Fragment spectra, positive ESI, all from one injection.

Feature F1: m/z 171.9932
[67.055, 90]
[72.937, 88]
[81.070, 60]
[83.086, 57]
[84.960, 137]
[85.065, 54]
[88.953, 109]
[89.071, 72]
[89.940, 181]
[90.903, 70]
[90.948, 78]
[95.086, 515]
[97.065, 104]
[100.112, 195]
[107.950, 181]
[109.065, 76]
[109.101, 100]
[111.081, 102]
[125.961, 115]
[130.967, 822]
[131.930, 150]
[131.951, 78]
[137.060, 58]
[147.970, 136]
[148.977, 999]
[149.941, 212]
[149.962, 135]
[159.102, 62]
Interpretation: Reads as iron adduct ion (FeC4H8N2O2+). This scan alone may not settle the call. RT = 8 s

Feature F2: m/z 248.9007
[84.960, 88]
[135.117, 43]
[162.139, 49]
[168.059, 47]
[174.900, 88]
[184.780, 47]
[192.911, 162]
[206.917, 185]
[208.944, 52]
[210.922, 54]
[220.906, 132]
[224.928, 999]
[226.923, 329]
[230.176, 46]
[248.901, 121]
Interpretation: Reads as inorganic or metal-containing ion. RT = 11 s

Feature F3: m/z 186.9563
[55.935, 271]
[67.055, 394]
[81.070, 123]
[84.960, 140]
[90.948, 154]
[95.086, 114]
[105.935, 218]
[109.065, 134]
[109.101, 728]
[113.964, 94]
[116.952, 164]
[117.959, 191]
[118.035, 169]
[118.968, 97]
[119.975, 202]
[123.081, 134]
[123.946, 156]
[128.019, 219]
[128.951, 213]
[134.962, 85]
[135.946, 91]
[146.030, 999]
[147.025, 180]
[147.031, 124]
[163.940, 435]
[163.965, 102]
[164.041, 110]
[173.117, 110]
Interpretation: Reads as inorganic or metal-containing ion. This scan alone may not settle the call. RT = 12 s

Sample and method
Source: Mus musculus
Acquired on: Q Exactive
Material: feces
Method: C18 positive mode DDA Q Exactive
Study: Maternal Infant Mouse Antibiotics
